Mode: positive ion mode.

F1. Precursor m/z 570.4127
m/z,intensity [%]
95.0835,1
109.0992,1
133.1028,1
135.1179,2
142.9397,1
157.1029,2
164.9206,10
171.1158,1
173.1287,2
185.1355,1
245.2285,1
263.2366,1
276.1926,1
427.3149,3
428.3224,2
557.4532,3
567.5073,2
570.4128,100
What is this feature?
Fragments with one fitting formula: 135.1179 C10H15+. Retention 9.3 min.

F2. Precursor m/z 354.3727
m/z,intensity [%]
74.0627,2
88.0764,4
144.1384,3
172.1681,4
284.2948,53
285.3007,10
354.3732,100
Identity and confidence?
C23H48NO+; most likely C23H47NO as [M+H]+. No structure assigned. Class: Fatty Acyls. Confidence 0.98. Retention 9.4 min.
Structure candidates for C23H47NO [M+H]+, most likely first: amylamine-C18:0, CCCCCCCCCCCCCCCCCC(=O)NCCCCC (0.23) | N-(3-methylbutyl)octadecanamide, CCCCCCCCCCCCCCCCCC(=O)NCCC(C)C (0.13) | CCCCCCCCCCCCCCCCCC(=O)NCC(C)CC (in silico) (0.09) | something else (0.55)
Assigned peaks: m/z 88.0764 C4H10NO+ | m/z 144.1384 C8H18NO+ | m/z 284.2948 C18H38NO+ | m/z 354.3732 C23H48NO+ (precursor)

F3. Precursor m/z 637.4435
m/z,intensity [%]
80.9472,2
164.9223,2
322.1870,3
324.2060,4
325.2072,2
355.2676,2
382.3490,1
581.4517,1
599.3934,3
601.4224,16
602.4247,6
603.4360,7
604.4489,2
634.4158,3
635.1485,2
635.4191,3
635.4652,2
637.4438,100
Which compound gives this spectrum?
Losses from the precursor: 2 H2O to 601.4224. Retention 9.4 min.

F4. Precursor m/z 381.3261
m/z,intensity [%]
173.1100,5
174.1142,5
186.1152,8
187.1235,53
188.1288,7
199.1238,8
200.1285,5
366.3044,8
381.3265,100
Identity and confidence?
Candidate ion formulas, none certain: C26H41N2+, score 0.62. Under C26H41N2+: peaks explained: 199.1238 C13H15N2+, 187.1235 C12H15N2+. Retention 9.9 min.

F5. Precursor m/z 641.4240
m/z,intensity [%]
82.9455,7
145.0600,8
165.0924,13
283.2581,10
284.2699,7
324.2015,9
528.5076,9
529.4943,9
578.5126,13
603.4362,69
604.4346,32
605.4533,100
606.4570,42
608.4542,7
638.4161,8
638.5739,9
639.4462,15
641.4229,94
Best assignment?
Not annotated. Retention 10.0 min.

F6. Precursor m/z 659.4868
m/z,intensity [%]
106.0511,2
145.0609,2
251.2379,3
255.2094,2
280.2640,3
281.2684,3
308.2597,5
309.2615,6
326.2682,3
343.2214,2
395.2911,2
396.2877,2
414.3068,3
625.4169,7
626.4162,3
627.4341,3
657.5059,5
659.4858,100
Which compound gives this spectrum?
Fragments with one fitting formula: 145.0609 C5H9N2O3+. Retention 10.0 min.

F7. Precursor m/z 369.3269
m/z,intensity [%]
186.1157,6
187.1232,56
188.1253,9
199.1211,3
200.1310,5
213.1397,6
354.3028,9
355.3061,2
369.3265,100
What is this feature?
Best ion formula, uncertain: C25H41N2+. Confidence 0.80. Retention 10.0 min.
Assigned peaks: m/z 186.1157 C12H14N2+• | m/z 187.1232 C12H15N2+ | m/z 213.1397 C14H17N2+ | m/z 354.3028 C24H38N2+• | m/z 369.3265 C25H41N2+ (precursor)

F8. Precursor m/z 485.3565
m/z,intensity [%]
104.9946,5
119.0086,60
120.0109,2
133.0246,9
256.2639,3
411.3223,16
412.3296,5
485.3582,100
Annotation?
Candidate ion formulas, none certain: C26H49N2O6+, score 0.09. Retention 10.3 min.

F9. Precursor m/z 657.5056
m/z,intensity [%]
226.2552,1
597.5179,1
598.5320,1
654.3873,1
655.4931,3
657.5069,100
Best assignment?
Best ion formula, uncertain: C39H70NaO6+. Retention 10.7 min.

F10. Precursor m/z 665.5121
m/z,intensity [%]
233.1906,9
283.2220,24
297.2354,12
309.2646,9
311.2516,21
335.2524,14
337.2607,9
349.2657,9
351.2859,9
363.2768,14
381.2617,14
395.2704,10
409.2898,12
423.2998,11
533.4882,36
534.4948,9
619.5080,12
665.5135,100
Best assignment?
Losses from the precursor: CH2O2 to 619.5080. Retention 11.4 min.

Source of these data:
Organism: Homo sapiens
MS platform: maXis
Preparation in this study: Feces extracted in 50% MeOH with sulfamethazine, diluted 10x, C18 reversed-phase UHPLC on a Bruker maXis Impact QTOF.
Run details: clinical group: HIV infection with opioid and methamphetamine addiction; method: C18 RP-UHPLC, Bruker maXis Impact; material: feces; treatment: with buffer; extract: 50% methanol
Project: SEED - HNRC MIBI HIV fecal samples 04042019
Keywords: CMI, SEED, HIV, fecal, Human
MassIVE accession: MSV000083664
